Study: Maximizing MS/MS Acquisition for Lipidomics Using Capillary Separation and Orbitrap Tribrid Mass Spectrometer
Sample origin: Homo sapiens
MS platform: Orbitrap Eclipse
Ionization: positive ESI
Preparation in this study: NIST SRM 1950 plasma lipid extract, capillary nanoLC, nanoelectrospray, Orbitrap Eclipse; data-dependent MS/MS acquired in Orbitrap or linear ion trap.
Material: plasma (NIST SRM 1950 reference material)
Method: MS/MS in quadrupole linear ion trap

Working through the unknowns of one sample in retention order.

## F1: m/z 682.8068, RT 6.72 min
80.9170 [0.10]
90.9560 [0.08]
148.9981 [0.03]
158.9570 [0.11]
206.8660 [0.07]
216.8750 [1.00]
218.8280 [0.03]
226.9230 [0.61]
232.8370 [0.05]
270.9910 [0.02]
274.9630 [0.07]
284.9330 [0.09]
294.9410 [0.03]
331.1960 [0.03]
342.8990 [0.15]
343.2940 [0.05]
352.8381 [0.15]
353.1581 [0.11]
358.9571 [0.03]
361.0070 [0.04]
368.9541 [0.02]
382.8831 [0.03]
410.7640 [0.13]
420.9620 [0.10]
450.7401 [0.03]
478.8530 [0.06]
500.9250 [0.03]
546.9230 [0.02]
Reads as inorganic or metal-containing ion.

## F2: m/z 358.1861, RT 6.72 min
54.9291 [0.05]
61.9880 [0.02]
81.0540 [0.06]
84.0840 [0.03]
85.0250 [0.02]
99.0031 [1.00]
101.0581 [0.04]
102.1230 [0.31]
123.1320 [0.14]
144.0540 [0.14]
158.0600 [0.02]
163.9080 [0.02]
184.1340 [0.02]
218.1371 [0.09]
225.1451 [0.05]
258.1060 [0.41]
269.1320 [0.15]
Composition C17H28NO7+; not identified further. A better scan would help confirm this. Some main peaks are unassigned, so the spectrum may be mixed.

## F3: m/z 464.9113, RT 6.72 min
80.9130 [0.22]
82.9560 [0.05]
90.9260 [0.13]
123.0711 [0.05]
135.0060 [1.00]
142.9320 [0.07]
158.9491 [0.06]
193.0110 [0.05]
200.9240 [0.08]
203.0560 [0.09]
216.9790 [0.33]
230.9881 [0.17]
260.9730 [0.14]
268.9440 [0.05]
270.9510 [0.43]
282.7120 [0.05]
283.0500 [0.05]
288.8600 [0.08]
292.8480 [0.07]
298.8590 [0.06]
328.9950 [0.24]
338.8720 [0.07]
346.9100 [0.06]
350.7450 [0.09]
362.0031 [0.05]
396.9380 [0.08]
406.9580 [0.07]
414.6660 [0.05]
Reads as inorganic or metal-containing ion.

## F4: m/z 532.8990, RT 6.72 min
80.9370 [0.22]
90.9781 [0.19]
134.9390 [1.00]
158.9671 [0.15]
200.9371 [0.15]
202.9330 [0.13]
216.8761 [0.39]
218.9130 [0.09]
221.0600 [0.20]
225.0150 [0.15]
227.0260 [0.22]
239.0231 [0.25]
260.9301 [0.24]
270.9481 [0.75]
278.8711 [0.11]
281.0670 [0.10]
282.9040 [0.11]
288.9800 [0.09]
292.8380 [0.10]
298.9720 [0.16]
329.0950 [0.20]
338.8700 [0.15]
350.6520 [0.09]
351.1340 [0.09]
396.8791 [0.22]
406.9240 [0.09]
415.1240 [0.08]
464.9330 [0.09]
Reads as inorganic or metal-containing ion.

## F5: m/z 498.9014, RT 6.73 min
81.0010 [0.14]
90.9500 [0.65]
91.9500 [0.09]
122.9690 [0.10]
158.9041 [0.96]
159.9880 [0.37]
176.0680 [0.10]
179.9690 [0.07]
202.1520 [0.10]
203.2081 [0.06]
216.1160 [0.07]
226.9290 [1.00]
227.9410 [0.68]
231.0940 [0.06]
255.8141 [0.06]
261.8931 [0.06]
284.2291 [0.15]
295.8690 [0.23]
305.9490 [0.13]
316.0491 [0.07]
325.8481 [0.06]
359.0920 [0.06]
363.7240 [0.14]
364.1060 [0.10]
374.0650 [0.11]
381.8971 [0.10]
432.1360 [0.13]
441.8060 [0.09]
Reads as inorganic or metal-containing ion.

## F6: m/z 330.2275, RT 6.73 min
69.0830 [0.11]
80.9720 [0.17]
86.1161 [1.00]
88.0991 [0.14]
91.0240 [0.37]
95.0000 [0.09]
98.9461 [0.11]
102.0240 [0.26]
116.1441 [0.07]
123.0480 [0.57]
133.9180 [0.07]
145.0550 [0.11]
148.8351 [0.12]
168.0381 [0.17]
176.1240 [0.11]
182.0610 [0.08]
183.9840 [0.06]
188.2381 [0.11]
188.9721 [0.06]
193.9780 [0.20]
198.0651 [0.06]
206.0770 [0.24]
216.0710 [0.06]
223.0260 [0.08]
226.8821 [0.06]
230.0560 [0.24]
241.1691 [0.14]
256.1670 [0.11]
Tentative composition C17H32NO5+. Some main peaks are unassigned, so the spectrum may be mixed.

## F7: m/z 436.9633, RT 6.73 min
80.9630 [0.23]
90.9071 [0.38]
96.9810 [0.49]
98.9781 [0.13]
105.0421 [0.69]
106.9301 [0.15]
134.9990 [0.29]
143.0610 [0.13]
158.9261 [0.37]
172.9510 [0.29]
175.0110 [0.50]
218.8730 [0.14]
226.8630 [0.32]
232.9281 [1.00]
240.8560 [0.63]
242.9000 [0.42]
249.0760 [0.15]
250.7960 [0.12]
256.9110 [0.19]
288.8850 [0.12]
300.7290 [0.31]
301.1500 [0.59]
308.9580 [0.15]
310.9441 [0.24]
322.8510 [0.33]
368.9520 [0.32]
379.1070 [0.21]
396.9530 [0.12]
Reads as inorganic or metal-containing ion.

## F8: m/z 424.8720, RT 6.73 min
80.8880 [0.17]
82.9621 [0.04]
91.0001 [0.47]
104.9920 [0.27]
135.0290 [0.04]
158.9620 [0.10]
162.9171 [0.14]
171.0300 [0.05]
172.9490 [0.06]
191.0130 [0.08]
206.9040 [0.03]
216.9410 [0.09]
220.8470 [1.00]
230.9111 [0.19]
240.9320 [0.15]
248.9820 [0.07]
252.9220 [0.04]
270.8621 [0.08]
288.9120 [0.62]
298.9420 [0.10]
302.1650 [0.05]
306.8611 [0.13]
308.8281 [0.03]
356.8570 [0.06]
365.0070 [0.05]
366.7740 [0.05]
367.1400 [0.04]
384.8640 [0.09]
Reads as inorganic or metal-containing ion.

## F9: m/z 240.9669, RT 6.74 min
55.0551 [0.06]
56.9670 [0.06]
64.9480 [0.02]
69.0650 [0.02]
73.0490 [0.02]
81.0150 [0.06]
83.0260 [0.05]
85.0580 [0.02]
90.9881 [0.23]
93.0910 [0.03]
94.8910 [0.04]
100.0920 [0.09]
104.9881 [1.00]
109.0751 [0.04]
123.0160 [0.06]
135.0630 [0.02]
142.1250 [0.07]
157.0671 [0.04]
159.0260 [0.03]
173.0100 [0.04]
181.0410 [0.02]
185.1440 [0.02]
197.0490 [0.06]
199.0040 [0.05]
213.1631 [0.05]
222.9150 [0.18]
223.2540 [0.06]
Likely salt cluster ion: C4H3O4F3Na3+. A better scan would help confirm this.

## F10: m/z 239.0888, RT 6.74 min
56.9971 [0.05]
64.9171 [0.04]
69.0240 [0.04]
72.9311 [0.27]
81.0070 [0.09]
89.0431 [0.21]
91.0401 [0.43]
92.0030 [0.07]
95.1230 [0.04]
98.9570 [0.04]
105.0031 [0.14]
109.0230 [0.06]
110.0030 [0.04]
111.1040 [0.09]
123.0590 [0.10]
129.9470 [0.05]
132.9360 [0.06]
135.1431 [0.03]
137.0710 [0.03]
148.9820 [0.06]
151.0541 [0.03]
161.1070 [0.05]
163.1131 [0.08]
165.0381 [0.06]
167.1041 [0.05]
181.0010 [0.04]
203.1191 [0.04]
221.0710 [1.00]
Unassigned.

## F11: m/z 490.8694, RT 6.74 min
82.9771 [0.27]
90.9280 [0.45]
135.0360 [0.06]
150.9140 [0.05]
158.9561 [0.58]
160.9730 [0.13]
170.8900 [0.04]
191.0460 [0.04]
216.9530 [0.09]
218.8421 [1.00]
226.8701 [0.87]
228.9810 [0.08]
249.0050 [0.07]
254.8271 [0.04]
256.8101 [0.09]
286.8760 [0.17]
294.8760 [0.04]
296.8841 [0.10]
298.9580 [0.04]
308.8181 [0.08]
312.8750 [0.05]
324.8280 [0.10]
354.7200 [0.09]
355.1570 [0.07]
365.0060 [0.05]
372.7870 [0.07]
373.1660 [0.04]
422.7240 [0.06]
Reads as inorganic or metal-containing ion.

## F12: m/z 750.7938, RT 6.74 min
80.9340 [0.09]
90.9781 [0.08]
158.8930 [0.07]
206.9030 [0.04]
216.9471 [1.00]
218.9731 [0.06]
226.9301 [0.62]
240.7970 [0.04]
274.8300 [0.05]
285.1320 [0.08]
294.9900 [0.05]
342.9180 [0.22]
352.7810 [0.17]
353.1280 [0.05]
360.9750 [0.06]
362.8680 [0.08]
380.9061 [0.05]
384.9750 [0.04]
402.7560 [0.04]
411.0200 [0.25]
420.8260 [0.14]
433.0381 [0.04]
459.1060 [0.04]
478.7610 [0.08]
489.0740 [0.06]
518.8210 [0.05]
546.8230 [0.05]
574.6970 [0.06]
Likely salt cluster ion: C9H9O18Cl2Na12+. A better scan would help confirm this.

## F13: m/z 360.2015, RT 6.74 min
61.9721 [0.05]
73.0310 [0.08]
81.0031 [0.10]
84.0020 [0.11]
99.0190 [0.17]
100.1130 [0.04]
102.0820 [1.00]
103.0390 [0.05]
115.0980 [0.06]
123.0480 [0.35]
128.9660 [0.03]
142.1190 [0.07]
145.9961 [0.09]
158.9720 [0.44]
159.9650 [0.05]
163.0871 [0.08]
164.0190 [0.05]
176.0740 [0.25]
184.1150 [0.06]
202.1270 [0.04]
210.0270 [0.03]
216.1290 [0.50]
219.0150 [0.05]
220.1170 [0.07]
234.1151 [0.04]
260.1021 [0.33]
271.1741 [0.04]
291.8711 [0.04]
Unknown.

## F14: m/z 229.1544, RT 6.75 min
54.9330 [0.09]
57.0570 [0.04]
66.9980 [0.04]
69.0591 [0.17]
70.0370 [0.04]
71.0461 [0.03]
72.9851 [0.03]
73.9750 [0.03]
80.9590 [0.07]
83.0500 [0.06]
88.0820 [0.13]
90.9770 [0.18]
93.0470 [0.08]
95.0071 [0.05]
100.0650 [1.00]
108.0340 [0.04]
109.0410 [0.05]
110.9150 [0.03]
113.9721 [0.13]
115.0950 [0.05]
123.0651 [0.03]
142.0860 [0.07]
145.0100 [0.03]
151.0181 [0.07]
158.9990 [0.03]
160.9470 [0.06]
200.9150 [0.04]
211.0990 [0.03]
Tentative composition C11H21N2O3+. A better scan would help confirm this. Some main peaks are unassigned, so the spectrum may be mixed.

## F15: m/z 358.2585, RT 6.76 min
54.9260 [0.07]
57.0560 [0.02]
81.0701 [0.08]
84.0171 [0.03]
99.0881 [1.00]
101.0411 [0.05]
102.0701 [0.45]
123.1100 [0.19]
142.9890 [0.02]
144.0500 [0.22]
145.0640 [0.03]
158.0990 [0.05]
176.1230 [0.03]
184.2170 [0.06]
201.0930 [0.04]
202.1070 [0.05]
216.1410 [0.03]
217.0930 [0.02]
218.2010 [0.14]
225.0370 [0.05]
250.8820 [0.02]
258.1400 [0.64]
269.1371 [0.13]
Tentative composition C19H36NO5+. A better scan would help confirm this.

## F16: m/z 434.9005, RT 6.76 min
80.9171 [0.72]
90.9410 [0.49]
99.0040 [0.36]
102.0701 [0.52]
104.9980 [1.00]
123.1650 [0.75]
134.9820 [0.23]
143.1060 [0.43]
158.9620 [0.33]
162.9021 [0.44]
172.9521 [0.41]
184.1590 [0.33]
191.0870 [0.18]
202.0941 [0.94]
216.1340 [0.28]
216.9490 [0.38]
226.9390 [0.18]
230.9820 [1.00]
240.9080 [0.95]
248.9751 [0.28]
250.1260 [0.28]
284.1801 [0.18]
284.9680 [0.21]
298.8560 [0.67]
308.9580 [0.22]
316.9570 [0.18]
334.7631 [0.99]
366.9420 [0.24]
Reads as inorganic or metal-containing ion.

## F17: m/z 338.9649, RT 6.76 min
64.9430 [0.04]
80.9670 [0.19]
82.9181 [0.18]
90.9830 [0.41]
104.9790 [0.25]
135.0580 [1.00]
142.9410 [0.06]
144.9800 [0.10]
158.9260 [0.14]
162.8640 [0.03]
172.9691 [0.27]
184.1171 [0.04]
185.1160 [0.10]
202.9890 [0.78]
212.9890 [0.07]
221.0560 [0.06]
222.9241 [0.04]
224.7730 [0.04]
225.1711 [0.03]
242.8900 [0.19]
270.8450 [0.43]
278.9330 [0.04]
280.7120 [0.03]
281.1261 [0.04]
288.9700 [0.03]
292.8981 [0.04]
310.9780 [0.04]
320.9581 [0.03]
Reads as inorganic or metal-containing ion.

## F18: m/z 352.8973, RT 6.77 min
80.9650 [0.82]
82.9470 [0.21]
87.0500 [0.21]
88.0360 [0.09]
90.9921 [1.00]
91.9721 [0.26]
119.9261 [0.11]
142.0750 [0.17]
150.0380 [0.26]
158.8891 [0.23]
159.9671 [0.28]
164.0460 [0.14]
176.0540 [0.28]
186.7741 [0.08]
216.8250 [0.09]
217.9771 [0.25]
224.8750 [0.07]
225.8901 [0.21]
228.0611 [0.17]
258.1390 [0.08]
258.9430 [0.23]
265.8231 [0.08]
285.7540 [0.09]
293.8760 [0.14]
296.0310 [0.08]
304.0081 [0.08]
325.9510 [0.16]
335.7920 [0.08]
Reads as inorganic or metal-containing ion. A better scan would help confirm this.

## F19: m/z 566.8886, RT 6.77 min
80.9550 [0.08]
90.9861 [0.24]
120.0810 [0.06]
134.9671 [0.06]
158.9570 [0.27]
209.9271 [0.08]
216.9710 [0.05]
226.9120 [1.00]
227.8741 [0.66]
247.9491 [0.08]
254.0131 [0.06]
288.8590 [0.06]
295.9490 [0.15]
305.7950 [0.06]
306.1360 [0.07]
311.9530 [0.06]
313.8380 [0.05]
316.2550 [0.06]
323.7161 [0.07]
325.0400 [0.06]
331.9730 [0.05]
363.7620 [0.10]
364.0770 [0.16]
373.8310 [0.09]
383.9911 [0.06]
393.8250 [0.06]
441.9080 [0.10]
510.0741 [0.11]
Reads as inorganic or metal-containing ion.
